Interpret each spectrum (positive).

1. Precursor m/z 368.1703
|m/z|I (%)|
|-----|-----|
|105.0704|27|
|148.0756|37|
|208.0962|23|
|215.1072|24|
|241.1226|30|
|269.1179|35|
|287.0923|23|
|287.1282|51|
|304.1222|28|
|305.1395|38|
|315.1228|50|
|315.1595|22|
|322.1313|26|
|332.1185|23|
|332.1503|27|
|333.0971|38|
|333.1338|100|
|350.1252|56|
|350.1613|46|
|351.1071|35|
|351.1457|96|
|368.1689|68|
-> Mass differences fit NH3 to 351.1457, H2O to 350.1613, H2O + NH3 to 333.1338, 2 H2O to 332.1503. By mass alone: 105.0704 C8H9+. Formula: undetermined. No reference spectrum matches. Eluted at 4.0 min.

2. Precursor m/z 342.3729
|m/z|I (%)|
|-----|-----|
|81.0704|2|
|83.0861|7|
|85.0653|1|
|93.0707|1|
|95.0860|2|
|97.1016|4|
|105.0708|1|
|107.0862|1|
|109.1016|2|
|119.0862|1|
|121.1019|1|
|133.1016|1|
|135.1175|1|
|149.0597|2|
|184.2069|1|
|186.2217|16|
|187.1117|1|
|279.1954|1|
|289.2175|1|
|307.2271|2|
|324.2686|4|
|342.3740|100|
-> Ion formula probably C22H48NO+. Confidence 0.84. Eluted at 10.0 min.
Peak formulas, by exact mass: 81.0704 = C6H9+; 83.0861 = C6H11+; 85.0653 = C5H9O+; 95.0860 = C7H11+; 97.1016 = C7H13+; 109.1016 = C8H13+; 184.2069 = C12H26N+; 186.2217 = C12H28N+; 342.3740 = C22H48NO+ (precursor)

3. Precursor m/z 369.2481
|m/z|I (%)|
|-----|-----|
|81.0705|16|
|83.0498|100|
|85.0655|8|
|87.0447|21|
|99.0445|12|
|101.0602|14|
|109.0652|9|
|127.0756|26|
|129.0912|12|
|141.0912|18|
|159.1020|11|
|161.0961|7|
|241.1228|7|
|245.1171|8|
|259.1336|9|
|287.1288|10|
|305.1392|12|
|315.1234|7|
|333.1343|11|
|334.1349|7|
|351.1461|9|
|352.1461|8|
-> Likely formula C17H36O8 ([M+H]+, ion C17H37O8+). Confidence 0.86. Eluted at 4.7 min.
Peak formulas, by exact mass: 81.0705 = C6H9+; 83.0498 = C5H7O+; 85.0655 = C5H9O+; 87.0447 = C4H7O2+; 99.0445 = C5H7O2+; 101.0602 = C5H9O2+; 109.0652 = C7H9O+; 127.0756 = C7H11O2+; 129.0912 = C7H13O2+; 141.0912 = C8H13O2+; 159.1020 = C8H15O3+; 161.0961 = C11H13O+

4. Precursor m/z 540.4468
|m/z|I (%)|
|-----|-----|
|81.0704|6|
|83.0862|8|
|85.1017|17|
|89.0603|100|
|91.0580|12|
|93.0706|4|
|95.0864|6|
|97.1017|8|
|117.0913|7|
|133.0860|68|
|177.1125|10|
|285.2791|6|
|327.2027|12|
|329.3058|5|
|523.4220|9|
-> [M+NH4]+ of C28H58O8; a weak lead is CCCCCCCCCCCCCCOCCOCCOCCOCCOCCOCCOCCO or something close to it. Class: Organooxygen compounds. Confidence 0.51. Eluted at 11.3 min.
Ranked candidates for C28H58O8 [M+NH4]+: CCCCCCCCCCCCCCOCCOCCOCCOCCOCCOCCOCCO: 51%; none of these: 49%
Peak formulas, by exact mass: 81.0704 = C6H9+; 83.0862 = C6H11+; 85.1017 = C6H13+; 93.0706 = C7H9+; 95.0864 = C7H11+; 97.1017 = C7H13+; 117.0913 = C6H13O2+; 285.2791 = C18H37O2+; 327.2027 = C14H31O8+; 523.4220 = C28H59O8+ (NH3 lost)

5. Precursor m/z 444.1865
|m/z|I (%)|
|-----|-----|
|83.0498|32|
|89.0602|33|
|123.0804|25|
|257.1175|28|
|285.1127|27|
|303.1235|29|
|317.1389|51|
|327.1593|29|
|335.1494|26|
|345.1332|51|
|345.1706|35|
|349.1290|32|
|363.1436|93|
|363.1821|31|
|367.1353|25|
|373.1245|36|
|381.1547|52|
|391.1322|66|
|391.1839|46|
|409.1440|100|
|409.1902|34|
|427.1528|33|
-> Ion formula C20H30NO10+; adduct and structure open. Confidence 1.00. Eluted at 5.3 min.
Peak formulas, by exact mass: 83.0498 = C5H7O+; 89.0602 = C4H9O2+; 123.0804 = C8H11O+; 285.1127 = C17H17O4+; 303.1235 = C17H19O5+; 317.1389 = C18H21O5+; 335.1494 = C18H23O6+; 345.1332 = C19H21O6+ (CH9NO4 lost); 349.1290 = C18H21O7+ (C2H9NO3 lost); 381.1547 = C19H25O8+ (CH5NO2 lost); 391.1839 = C17H29NO9+•

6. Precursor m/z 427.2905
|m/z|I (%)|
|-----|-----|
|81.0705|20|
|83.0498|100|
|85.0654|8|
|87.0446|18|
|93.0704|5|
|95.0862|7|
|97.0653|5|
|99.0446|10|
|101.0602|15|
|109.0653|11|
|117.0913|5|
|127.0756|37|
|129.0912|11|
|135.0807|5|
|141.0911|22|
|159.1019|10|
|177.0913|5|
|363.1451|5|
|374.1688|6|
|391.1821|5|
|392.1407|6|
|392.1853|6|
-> [M+H]+ of C20H42O9; a weak lead is CC(O)COCC(COCC(C)O)(COCC(C)O)COCC(C)OCC(C)O or something close to it. Confidence 0.50. Eluted at 5.4 min.
Ranked candidates for C20H42O9 [M+H]+: CC(O)COCC(COCC(C)O)(COCC(C)O)COCC(C)OCC(C)O: 44%; CC(O)COCC(CO)(COCC(C)OCC(C)O)COCC(C)OCC(C)O: 18%; none of these: 38%
Peak formulas, by exact mass: 81.0705 = C6H9+; 83.0498 = C5H7O+; 85.0654 = C5H9O+; 87.0446 = C4H7O2+; 93.0704 = C7H9+; 95.0862 = C7H11+; 97.0653 = C6H9O+; 99.0446 = C5H7O2+; 101.0602 = C5H9O2+; 109.0653 = C7H9O+; 117.0913 = C6H13O2+; 127.0756 = C7H11O2+; 129.0912 = C7H13O2+; 135.0807 = C9H11O+; 141.0911 = C8H13O2+; 159.1019 = C8H15O3+; 177.0913 = C11H13O2+

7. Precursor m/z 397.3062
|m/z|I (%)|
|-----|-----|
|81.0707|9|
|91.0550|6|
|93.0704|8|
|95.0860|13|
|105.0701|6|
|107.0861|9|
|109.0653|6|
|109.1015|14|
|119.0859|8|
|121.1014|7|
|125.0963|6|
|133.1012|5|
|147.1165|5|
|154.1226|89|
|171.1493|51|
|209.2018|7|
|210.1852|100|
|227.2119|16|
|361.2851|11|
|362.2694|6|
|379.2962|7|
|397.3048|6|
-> Ion formula C22H41N2O4+; adduct and structure open. This scan alone may not settle the call. Confidence 0.91. Eluted at 8.6 min.
Peak formulas, by exact mass: 81.0707 = C6H9+; 91.0550 = C7H7+; 93.0704 = C7H9+; 95.0860 = C7H11+; 105.0701 = C8H9+; 107.0861 = C8H11+; 109.0653 = C7H9O+; 109.1015 = C8H13+; 119.0859 = C9H11+; 121.1014 = C9H13+; 125.0963 = C8H13O+; 133.1012 = C10H13+; 147.1165 = C11H15+; 154.1226 = C9H16NO+; 171.1493 = C9H19N2O+; 209.2018 = C13H25N2+; 210.1852 = C13H24NO+; 227.2119 = C13H27N2O+; 361.2851 = C22H37N2O2+ (2 H2O lost); 362.2694 = C22H36NO3+ (H2O + NH3 lost); 379.2962 = C22H39N2O3+ (H2O lost); 397.3048 = C22H41N2O4+ (precursor)

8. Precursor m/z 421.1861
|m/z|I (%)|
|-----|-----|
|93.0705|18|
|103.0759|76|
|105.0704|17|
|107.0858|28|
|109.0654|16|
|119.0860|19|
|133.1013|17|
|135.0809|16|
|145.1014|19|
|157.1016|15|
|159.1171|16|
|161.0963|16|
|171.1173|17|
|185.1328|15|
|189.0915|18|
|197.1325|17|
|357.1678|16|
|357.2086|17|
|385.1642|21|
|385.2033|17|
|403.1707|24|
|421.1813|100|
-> By mass alone: 171.1173 C13H15+, 159.1171 C12H15+, 157.1016 C12H13+, 145.1014 C11H13+, 135.0809 C9H11O+, 133.1013 C10H13+, 119.0860 C9H11+, 109.0654 C7H9O+, 107.0858 C8H11+, 105.0704 C8H9+, 103.0759 C5H11O2+, 93.0705 C7H9+. Formula: undetermined. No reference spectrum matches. Eluted at 7.1 min.

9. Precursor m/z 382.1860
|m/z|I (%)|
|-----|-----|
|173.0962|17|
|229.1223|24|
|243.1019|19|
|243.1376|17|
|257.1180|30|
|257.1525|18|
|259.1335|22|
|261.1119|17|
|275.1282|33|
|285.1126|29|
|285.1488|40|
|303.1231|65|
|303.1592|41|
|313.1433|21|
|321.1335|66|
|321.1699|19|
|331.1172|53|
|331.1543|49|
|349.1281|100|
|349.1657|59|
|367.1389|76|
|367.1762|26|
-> Ion formula probably C19H28NO7+. Confidence 0.85. Eluted at 4.9 min.
Peak formulas, by exact mass: 173.0962 = C12H13O+; 229.1223 = C15H17O2+; 257.1180 = C16H17O3+; 259.1335 = C16H19O3+; 275.1282 = C16H19O4+; 285.1126 = C17H17O4+ (C2H11NO3 lost); 285.1488 = C18H21O3+ (CH7NO4 lost); 303.1231 = C17H19O5+ (C2H9NO2 lost); 303.1592 = C18H23O4+ (CH5NO3 lost); 321.1335 = C17H21O6+ (C2H7NO lost); 321.1699 = C18H25O5+ (CH3NO2 lost)

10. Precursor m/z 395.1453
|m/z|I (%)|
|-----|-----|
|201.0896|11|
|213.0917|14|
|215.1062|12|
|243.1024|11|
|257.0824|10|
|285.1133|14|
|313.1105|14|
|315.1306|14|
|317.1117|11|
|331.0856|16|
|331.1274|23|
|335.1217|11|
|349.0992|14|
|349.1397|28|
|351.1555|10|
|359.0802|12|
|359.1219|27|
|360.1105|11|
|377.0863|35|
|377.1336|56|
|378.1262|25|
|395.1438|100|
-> Mass differences fit H2O + NH3 to 360.1105, CO2 to 351.1555. Formula: undetermined. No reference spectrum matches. Eluted at 1.9 min.

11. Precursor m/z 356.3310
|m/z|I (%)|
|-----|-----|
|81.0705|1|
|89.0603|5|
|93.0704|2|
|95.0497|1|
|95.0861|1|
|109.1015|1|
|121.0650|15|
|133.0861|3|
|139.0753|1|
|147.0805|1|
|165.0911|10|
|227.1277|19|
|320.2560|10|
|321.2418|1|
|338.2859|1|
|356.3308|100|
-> Ion formula probably C25H42N+. Another ion of the same compound would help confirm this. Eluted at 10.3 min.

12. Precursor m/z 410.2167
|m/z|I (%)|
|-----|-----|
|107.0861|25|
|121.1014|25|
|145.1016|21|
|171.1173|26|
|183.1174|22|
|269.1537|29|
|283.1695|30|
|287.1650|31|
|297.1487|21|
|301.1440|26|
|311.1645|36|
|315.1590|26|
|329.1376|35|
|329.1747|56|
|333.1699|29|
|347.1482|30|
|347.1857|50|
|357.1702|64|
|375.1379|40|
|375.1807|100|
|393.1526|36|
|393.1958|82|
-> Mass differences fit H2O + NH3 to 375.1807. By mass alone: 171.1173 C13H15+, 145.1016 C11H13+, 121.1014 C9H13+, 107.0861 C8H11+. Formula: undetermined. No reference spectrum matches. Eluted at 7.0 min.

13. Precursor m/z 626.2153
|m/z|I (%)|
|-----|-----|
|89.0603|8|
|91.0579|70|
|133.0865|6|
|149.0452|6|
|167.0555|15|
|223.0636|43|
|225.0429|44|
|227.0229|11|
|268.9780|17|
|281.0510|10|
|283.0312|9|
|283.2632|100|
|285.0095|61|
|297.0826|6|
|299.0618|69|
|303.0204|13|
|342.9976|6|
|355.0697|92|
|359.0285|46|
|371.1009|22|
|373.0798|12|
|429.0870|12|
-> Likely siloxane background ion. Confidence 0.95. Eluted at 11.3 min.

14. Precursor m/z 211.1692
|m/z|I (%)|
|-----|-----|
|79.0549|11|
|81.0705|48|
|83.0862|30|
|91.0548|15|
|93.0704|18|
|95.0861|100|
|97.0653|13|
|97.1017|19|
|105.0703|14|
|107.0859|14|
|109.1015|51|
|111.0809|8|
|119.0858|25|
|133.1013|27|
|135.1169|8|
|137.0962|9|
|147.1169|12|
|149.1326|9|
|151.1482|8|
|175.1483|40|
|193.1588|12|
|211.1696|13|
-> Probably FA 13:1;O, C13H24O3, as [M+H-H2O]+. Confidence 0.72. Eluted at 9.3 min.
Peak formulas, by exact mass: 79.0549 = C6H7+; 81.0705 = C6H9+; 83.0862 = C6H11+; 91.0548 = C7H7+; 93.0704 = C7H9+; 95.0861 = C7H11+; 97.0653 = C6H9O+; 97.1017 = C7H13+; 105.0703 = C8H9+; 107.0859 = C8H11+; 109.1015 = C8H13+; 111.0809 = C7H11O+; 133.1013 = C10H13+ (C3H10O2 lost); 135.1169 = C10H15+ (C3H8O2 lost); 137.0962 = C9H13O+ (C4H10O lost); 147.1169 = C11H15+ (C2H8O2 lost); 149.1326 = C11H17+ (C2H6O2 lost); 151.1482 = C11H19+ (C2H4O2 lost); 175.1483 = C13H19+ (2 H2O lost); 193.1588 = C13H21O+ (H2O lost); 211.1696 = C13H23O2+ (precursor)

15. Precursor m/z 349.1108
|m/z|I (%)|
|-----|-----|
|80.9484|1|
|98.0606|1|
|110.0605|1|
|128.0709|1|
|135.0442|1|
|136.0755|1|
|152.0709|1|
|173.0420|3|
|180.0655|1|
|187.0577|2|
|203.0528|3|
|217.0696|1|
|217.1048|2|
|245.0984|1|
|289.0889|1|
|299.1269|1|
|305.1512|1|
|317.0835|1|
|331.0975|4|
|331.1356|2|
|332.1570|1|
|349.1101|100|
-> Mass differences fit C5H8O4 to 217.0696, C6H10O4 to 203.0528, C6H10O5 to 187.0577. By mass alone: 152.0709 C8H10NO2+, 128.0709 C6H10NO2+, 110.0605 C6H8NO+, 98.0606 C5H8NO+. Formula: undetermined. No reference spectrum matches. Eluted at 0.6 min.

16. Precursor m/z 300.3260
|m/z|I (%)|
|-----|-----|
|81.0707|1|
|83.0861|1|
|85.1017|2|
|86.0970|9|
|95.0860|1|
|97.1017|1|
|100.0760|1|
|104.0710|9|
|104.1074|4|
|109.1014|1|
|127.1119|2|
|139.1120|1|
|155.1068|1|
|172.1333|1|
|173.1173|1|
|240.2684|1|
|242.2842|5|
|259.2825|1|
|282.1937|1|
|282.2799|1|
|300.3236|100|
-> By mass alone: 104.1074 C5H14NO+, 100.0760 C5H10NO+, 97.1017 C7H13+, 95.0860 C7H11+, 86.0970 C5H12N+, 85.1017 C6H13+, 83.0861 C6H11+. Formula: undetermined. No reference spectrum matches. Eluted at 10.1 min.

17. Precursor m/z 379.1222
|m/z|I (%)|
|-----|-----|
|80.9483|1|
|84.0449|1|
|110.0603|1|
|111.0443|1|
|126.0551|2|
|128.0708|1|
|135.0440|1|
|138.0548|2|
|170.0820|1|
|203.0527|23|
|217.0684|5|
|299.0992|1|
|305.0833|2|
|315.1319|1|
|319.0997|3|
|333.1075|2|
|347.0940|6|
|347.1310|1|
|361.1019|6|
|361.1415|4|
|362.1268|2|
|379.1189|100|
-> By mass alone: 170.0820 C8H12NO3+, 128.0708 C6H10NO2+, 126.0551 C6H8NO2+, 111.0443 C6H7O2+, 110.0603 C6H8NO+, 84.0449 C4H6NO+. Formula: undetermined. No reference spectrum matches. Eluted at 0.8 min.

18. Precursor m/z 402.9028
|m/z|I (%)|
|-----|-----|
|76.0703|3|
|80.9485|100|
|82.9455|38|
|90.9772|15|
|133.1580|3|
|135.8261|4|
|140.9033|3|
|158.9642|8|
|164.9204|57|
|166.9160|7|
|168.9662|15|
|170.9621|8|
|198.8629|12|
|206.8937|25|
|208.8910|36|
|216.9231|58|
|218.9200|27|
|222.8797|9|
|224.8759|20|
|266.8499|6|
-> Likely inorganic or metal-containing ion. Confidence 0.80. Eluted at 0.6 min.

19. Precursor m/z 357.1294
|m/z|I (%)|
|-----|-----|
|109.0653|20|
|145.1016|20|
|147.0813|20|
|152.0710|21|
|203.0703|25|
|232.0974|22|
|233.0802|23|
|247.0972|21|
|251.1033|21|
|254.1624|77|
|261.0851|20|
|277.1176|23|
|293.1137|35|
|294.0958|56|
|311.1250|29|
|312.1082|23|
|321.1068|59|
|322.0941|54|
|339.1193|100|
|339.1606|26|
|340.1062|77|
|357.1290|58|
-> Ion formula probably C15H21N2O8+. Confidence 0.78. Eluted at 1.1 min.
Peak formulas, by exact mass: 109.0653 = C7H9O+; 145.1016 = C11H13+; 147.0813 = C10H11O+; 152.0710 = C8H10NO2+; 203.0703 = C12H11O3+; 232.0974 = C13H14NO3+; 247.0972 = C14H15O4+; 251.1033 = C12H15N2O4+; 261.0851 = C10H15NO7+•; 293.1137 = C14H17N2O5+ (CH2O2 + H2O lost); 311.1250 = C14H19N2O6+ (CH2O2 lost); 312.1082 = C14H18NO7+ (CH3NO lost); 322.0941 = C15H16NO7+ (H2O + NH3 lost); 339.1193 = C15H19N2O7+ (H2O lost); 357.1290 = C15H21N2O8+ (precursor)

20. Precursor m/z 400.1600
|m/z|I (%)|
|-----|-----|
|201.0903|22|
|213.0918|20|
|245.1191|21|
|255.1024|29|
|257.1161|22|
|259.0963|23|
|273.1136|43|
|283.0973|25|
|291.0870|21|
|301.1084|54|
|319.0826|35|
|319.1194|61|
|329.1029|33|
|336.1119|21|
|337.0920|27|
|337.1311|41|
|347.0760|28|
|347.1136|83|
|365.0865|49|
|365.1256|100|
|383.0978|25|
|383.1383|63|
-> Likely formula C18H22O9 ([M+NH4]+, ion C18H26NO9+). Confidence 0.99. Eluted at 2.7 min.
Peak formulas, by exact mass: 213.0918 = C14H13O2+; 255.1024 = C16H15O3+; 259.0963 = C15H15O4+; 273.1136 = C16H17O4+; 283.0973 = C17H15O4+; 291.0870 = C15H15O6+; 301.1084 = C17H17O5+ (CH9NO4 lost); 319.0826 = C16H15O7+ (C2H11NO2 lost); 319.1194 = C17H19O6+ (CH7NO3 lost); 329.1029 = C18H17O6+ (H9NO3 lost); 337.0920 = C16H17O8+ (C2H9NO lost); 347.1136 = C18H19O7+ (2 H2O + NH3 lost)

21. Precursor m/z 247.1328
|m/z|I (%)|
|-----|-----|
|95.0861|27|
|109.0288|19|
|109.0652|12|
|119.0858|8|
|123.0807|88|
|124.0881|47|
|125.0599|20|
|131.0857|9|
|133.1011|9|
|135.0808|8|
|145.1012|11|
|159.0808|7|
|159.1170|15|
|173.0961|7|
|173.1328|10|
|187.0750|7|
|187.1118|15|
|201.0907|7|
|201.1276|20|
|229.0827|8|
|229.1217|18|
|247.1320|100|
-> Mass differences fit CH2O2 to 201.1276, C2H4O2 to 187.1118, C2H2O3 to 173.1328. By mass alone: 173.1328 C13H17+, 173.0961 C12H13O+, 159.1170 C12H15+, 145.1012 C11H13+, 135.0808 C9H11O+, 133.1011 C10H13+, 131.0857 C10H11+, 125.0599 C7H9O2+, 123.0807 C8H11O+, 119.0858 C9H11+, 109.0652 C7H9O+, 109.0288 C6H5O2+, 95.0861 C7H11+. Formula: undetermined. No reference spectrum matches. Eluted at 6.6 min.

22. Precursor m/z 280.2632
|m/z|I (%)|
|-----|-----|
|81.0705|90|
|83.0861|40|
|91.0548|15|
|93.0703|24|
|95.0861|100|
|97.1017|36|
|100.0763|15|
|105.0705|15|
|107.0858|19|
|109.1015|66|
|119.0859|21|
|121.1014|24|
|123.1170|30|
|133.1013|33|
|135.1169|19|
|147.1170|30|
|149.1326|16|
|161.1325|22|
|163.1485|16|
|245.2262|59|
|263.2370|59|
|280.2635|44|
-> Probably FA 18:2 amide, C18H33NO, as [M+H]+. Confidence 0.79. Eluted at 11.5 min.
Peak formulas, by exact mass: 81.0705 = C6H9+; 83.0861 = C6H11+; 91.0548 = C7H7+; 93.0703 = C7H9+; 95.0861 = C7H11+; 97.1017 = C7H13+; 100.0763 = C5H10NO+; 105.0705 = C8H9+; 107.0858 = C8H11+; 109.1015 = C8H13+; 119.0859 = C9H11+; 121.1014 = C9H13+; 123.1170 = C9H15+; 133.1013 = C10H13+; 135.1169 = C10H15+; 147.1170 = C11H15+; 149.1326 = C11H17+; 163.1485 = C12H19+; 245.2262 = C18H29+ (H2O + NH3 lost); 263.2370 = C18H31O+ (NH3 lost); 280.2635 = C18H34NO+ (precursor)

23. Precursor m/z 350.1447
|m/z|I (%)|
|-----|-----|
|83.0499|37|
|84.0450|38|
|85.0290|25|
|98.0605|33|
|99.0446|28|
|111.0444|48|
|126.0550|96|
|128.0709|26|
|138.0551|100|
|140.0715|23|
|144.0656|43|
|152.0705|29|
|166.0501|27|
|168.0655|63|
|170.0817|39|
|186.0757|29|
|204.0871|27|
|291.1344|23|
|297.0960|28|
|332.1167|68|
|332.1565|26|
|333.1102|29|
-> Likely formula C14H23NO9 ([M+H]+, ion C14H24NO9+). Confidence 0.84. Eluted at 1.0 min.
Peak formulas, by exact mass: 83.0499 = C5H7O+; 84.0450 = C4H6NO+; 85.0290 = C4H5O2+; 98.0605 = C5H8NO+; 99.0446 = C5H7O2+; 111.0444 = C6H7O2+; 126.0550 = C6H8NO2+; 128.0709 = C6H10NO2+; 138.0551 = C7H8NO2+; 140.0715 = C7H10NO2+; 144.0656 = C6H10NO3+; 152.0705 = C8H10NO2+; 166.0501 = C8H8NO3+; 168.0655 = C8H10NO3+; 170.0817 = C8H12NO3+; 186.0757 = C8H12NO4+; 204.0871 = C8H14NO5+

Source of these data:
Source given for the study: environmental samples
Mass spectrometer: Q Exactive
Preparation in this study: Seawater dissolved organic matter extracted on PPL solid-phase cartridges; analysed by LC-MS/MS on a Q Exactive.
Setting: coastal survey (MBHUI)
Extract: PPL solid phase extraction
Material: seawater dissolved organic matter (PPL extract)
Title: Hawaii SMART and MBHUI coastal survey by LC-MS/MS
